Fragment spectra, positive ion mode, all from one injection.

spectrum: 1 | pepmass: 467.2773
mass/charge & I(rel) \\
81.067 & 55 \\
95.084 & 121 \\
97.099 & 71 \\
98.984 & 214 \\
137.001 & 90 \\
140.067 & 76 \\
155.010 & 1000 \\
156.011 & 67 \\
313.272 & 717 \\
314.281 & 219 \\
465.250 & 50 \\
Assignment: A weak lead: LPG 16:0, C22H45O9P, [M+H-H2O]+. Another ion of the same compound would help confirm this. Eluted at 7.1 min.
Assigned peaks: 98.984: H4O4P+; 155.010: C3H8O5P+

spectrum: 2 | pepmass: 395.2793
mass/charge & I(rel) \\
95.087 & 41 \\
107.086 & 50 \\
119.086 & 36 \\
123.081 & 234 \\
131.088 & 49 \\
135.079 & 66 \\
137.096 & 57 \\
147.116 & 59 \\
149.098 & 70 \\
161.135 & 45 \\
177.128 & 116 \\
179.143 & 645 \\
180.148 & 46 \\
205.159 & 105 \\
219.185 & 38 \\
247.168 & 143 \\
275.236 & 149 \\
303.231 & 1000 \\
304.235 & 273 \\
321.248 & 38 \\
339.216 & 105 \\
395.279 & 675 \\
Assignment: C23H39O5+; most likely C23H38O5 as [M+H]+. No structure assigned. Eluted at 7.6 min.
Assigned peaks: 107.086: C8H11+; 123.081: C8H11O+; 137.096: C9H13O+; 147.116: C11H15+; 177.128: C12H17O+; 179.143: C12H19O+; 205.159: C14H21O+; 275.236: C19H31O+; 303.231: C20H31O2+ (loss of C3H8O3); 339.216: C19H31O5+ (loss of C4H8); 395.279: C23H39O5+ precursor
Chance of each structure for C23H38O5 [M+H]+: CCCCCc1oc(C=CCCCCCCC(=O)OCC(O)CO)c(C)c1C (in silico): 0.12; not listed: 0.88

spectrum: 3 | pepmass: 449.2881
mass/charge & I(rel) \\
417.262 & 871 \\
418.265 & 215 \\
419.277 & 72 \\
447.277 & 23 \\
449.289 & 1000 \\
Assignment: Best ion formula, uncertain: C24H42NaO6+. Eluted at 7.7 min.
Assigned peaks: 417.262: C23H38NaO5+ (loss of CH4O); 419.277: C23H40NaO5+ (loss of CH2O); 449.289: C24H42NaO6+ precursor

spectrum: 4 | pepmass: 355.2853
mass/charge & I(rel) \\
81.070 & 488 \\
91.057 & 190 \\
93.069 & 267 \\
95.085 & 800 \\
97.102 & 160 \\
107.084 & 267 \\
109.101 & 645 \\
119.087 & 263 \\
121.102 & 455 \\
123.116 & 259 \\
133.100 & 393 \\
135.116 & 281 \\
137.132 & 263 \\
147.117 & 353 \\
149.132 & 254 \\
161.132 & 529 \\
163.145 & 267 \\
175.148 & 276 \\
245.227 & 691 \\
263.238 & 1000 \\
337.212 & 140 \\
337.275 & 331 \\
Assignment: C21H39O4+; most likely C21H38O4 as [M+H]+. No structure assigned. Eluted at 8.1 min.
Assigned peaks: 81.070: C6H9+; 93.069: C7H9+; 95.085: C7H11+; 97.102: C7H13+; 109.101: C8H13+; 121.102: C9H13+; 137.132: C10H17+; 147.117: C11H15+; 149.132: C11H17+; 161.132: C12H17+; 175.148: C13H19+; 245.227: C18H29+; 263.238: C18H31O+ (loss of C3H8O3); 337.275: C21H37O3+ (loss of H2O)

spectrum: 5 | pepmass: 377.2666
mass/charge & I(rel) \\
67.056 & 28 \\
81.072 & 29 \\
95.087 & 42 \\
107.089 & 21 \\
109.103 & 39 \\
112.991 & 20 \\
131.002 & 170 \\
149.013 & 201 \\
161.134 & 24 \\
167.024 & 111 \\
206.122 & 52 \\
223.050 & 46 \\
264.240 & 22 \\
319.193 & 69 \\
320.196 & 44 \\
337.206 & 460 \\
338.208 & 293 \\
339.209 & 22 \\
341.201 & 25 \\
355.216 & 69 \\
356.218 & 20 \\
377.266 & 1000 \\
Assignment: The ion is C21H38NaO4+. Another ion of the same compound would help confirm this. Some main peaks are unassigned, so the spectrum may be mixed. Eluted at 8.1 min.

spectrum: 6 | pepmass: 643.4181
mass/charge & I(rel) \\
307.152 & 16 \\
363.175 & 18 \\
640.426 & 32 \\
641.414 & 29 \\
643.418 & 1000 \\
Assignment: Best ion formula, uncertain: C36H60NaO8+. Eluted at 9.2 min.

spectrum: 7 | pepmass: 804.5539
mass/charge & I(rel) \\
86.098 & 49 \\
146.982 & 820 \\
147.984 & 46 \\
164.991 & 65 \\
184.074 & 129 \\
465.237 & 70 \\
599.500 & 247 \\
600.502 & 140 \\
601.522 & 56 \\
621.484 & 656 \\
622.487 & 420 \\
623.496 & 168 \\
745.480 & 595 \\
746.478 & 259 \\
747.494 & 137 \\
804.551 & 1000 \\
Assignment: A weak lead: PC 36:4, C44H80NO8P, [M+Na]+. Eluted at 9.6 min.
Assigned peaks: 146.982: C2H5NaO4P+; 599.500: C37H68NaO4+; 745.480: C41H71NaO8P+ (loss of C3H9N); 747.494: C41H73NaO8P+ (loss of C3H7N); 804.551: C44H80NNaO8P+ precursor

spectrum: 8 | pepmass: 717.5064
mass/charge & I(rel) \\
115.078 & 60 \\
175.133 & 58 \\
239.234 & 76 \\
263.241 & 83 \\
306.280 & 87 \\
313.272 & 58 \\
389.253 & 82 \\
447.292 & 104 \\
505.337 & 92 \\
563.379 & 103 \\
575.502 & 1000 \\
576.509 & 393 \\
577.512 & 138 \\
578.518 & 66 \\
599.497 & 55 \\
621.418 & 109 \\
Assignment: Best ion formula, uncertain: C39H74O9P+. A better scan would help confirm this. Eluted at 9.7 min.
Assigned peaks: 175.133: C9H19O3+; 575.502: C37H67O4+
Chance of each structure for C39H73O9P [M+H]+: Phosphatidyl ethanol, CCCCCCC=CCCCCCCCC(=O)OC(COC(=O)CCCCCCCC=CCCCCCCCC)COP(=O)(O)OCCO: 0.13; CCCCCC=CCC=CCCCCCCCC(=O)OC(COC(=O)CCCCCCCCCCCCCCC)COP(=O)(O)OCCO (in silico): 0.05; not listed: 0.82

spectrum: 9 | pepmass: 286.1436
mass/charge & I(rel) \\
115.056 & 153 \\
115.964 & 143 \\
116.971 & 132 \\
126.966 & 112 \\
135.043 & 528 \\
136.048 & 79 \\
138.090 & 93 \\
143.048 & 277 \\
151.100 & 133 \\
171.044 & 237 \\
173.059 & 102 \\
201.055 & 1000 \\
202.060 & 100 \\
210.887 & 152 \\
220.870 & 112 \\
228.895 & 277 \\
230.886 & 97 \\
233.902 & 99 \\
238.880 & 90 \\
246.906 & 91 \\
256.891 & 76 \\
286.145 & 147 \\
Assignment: [M+H]+ of C17H19NO3, probably Piperine, O=C(C=CC=Cc1ccc2c(c1)OCO2)N1CCCCC1. Eluted at 10.5 min.

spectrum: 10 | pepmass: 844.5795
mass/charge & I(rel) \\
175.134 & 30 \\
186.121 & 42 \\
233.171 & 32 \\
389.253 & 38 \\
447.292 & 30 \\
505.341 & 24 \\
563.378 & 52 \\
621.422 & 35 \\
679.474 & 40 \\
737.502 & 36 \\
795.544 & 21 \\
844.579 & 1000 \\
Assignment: Best ion formula, uncertain: C47H84NNaO8P+. Another ion of the same compound would help confirm this. Eluted at 10.5 min.

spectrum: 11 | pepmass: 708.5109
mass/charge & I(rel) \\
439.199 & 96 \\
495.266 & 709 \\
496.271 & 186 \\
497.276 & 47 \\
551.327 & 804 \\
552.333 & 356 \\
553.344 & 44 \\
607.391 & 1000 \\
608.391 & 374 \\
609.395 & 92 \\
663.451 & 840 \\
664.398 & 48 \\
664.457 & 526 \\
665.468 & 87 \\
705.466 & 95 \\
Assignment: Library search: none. Formula candidates: C46H66N3O3+ (score 0.12, explains 70%). Neutral losses: C2H7N to 663.451. Eluted at 11.8 min.

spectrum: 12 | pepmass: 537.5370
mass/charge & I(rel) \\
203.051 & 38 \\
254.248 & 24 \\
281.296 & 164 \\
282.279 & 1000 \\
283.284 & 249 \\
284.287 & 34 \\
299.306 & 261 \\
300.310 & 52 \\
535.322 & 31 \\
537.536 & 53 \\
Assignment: Tentatively N-[2-(hexadecanoylamino)ethyl]hexadecanamide, CCCCCCCCCCCCCCCC(=O)NCCNC(=O)CCCCCCCCCCCCCCC or a related isomer (C34H68N2O2, [M+H]+). Eluted at 12.0 min.
Assigned peaks: 281.296: C18H37N2+; 282.279: C18H36NO+; 299.306: C18H39N2O+; 537.536: C34H69N2O2+ precursor
Chance of each structure for C34H68N2O2 [M+H]+: N-[2-(hexadecanoylamino)ethyl]hexadecanamide, CCCCCCCCCCCCCCCC(=O)NCCNC(=O)CCCCCCCCCCCCCCC: 0.68; not listed: 0.32

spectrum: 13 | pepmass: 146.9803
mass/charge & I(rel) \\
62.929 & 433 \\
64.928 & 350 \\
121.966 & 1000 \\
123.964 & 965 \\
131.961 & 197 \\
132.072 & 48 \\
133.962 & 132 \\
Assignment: Likely inorganic or metal-containing ion. Eluted at 13.1 min.

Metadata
Source given for the study: food metagenome
Mass spectrometer: maXis
Material: food and beverage
Extract: ethanol
Method: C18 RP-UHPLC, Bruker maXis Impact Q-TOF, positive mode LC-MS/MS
Data set: Global Foodomics dataset 3500
Accession: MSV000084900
